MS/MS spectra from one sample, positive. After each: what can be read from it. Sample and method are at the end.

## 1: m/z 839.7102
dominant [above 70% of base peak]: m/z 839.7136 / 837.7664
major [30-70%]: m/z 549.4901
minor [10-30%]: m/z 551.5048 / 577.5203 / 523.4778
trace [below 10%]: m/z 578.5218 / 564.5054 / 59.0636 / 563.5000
Composition C52H96NaO6+; not identified further. This ion alone may not settle the call. tR 616 s.

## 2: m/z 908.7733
dominant [above 70% of base peak]: m/z 908.7736 [C58H102NO6+ (precursor)]
major [30-70%]: m/z 879.7462 [C57H99O6+ (CH3N lost)]
minor [10-30%]: m/z 861.7614 [C57H99NO4+•]
trace [below 10%]: m/z 587.5052 [C38H67O4+] / 589.5215 [C38H69O4+] / 891.7454 [C58H99O6+ (NH3 lost)] / 575.5024 [C37H67O4+] / 826.6950 [C52H92NO6+ (C6H10 lost)] / 563.5048 [C36H67O4+] / 611.5064 [C40H67O4+]
Best ion formula, uncertain: C58H102NO6+. tR 604 s.

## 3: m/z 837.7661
dominant [above 70% of base peak]: m/z 549.4895 [C35H65O4+]
major [30-70%]: m/z 551.5047 [C35H67O4+] / 837.7686 [C51H101N2O6+ (precursor)] / 577.5208 [C37H69O4+]
minor [10-30%]: m/z 523.4735 [C33H63O4+]
trace [below 10%]: m/z 239.2383 [C16H31O+] / 59.0637 / 313.2759 / 237.2226
Best ion formula, uncertain: C51H101N2O6+. This ion alone may not settle the call. tR 616 s.

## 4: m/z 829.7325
dominant [above 70% of base peak]: m/z 808.7415
major [30-70%]: m/z 829.7311 [C53H97O6+ (precursor)] / 535.4730 [C34H63O4+] / 549.4898 [C35H65O4+] / 601.5203 [C39H69O4+] / 537.4891 [C34H65O4+]
minor [10-30%]: m/z 551.5074 / 563.5048 [C36H67O4+] / 808.5819 / 573.4891 [C37H65O4+]
Best ion formula, uncertain: C53H97O6+. tR 611 s.

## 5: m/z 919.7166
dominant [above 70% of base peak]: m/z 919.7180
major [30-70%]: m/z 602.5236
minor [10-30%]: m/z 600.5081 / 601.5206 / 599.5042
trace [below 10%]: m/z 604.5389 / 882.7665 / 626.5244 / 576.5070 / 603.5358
Best ion formula, uncertain: C57H100KO6+. This ion alone may not settle the call. tR 614 s.

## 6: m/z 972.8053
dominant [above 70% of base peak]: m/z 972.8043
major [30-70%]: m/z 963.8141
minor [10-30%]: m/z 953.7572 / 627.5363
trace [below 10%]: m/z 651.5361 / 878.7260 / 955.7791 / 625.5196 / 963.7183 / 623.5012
Composition C63H106NO6+; not identified further. tR 609 s.

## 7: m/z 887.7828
dominant [above 70% of base peak]: m/z 887.7811 [C55H103N2O6+ (precursor)]
minor [10-30%]: m/z 549.4900 [C35H65O4+] / 870.7595 [C55H100NO6+ (NH3 lost)]
trace [below 10%]: m/z 551.5058 [C35H67O4+] / 59.0643 / 597.4904 / 599.5038 [C39H67O4+] / 853.7333 / 313.2755 [C19H37O3+] / 625.5217
Best ion formula, uncertain: C55H103N2O6+. tR 607 s.

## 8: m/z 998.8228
dominant [above 70% of base peak]: m/z 910.7896 [C58H104NO6+ (C7H4 lost)] / 998.8239 [C65H108NO6+ (precursor)]
minor [10-30%]: m/z 589.5193 [C38H69O4+] / 653.5527 [C43H73O4+] / 565.5234 [C39H67NO+•] / 893.7669 [C61H99NO3+•]
trace [below 10%]: m/z 623.5057 [C41H67O4+] / 591.5368 [C38H71O4+] / 637.5231 / 900.7983
Best ion formula, uncertain: C65H108NO6+. This scan alone may not settle the call. tR 617 s.

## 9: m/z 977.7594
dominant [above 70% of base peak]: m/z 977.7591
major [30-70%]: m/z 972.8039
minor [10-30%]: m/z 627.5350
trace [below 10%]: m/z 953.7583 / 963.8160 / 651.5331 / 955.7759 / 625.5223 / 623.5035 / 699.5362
Best ion formula, uncertain: C63H102NaO6+. tR 609 s.

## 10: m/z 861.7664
dominant [above 70% of base peak]: m/z 861.7679 [C53H101N2O6+ (precursor)]
minor [10-30%]: m/z 844.7422 [C53H98NO6+ (NH3 lost)] / 523.4742 [C33H63O4+] / 59.0638
trace [below 10%]: m/z 571.4753 / 599.5038 / 577.5186 / 827.7123 / 313.2761 / 563.4955
Best ion formula, uncertain: C53H101N2O6+. tR 604 s.

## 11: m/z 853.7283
dominant [above 70% of base peak]: m/z 853.7290 [C55H97O6+ (precursor)]
major [30-70%]: m/z 837.6965 [C54H93O6+ (CH4 lost)]
minor [10-30%]: m/z 549.4881 [C35H65O4+]
trace [below 10%]: m/z 547.4729 [C35H63O4+] / 597.4880 [C39H65O4+] / 575.5034 [C37H67O4+] / 820.7381 / 835.7198 [C55H95O5+ (H2O lost)] / 521.4587 [C33H61O4+] / 573.4870 [C37H65O4+]
Best ion formula, uncertain: C55H97O6+. tR 601 s.

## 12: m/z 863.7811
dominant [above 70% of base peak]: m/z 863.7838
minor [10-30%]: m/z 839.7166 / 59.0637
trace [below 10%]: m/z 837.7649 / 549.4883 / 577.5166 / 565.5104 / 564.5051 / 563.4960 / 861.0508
Best ion formula, uncertain: C53H103N2O6+. This ion alone may not settle the call. tR 616 s.

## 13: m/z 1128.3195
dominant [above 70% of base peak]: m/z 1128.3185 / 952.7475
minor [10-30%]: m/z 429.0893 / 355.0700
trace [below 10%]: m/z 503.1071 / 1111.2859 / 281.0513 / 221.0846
Reads as siloxane background ion. This scan alone may not settle the call. tR 605 s.

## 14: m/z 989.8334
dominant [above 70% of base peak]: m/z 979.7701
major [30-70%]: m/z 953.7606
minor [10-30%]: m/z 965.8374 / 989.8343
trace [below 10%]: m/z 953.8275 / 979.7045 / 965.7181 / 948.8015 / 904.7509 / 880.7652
Best ion formula, uncertain: C63H109N2O6+. This ion alone may not settle the call. Much of the strong signal is not assigned to this ion. tR 620 s.

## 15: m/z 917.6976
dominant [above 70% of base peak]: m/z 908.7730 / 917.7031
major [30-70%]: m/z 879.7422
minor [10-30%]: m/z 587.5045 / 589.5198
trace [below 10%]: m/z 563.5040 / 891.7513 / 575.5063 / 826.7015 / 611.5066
Best ion formula, uncertain: C57H98KO6+. This ion alone may not settle the call. Much of the strong signal is not assigned to this ion. tR 604 s.

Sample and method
Organism or sample type: Rattus norvegicus
Preparation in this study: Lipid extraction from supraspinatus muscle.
Material: supraspinatus muscle
Health: rotator cuff tear
Setting: left shoulder
Time: 30 days after surgery
Study: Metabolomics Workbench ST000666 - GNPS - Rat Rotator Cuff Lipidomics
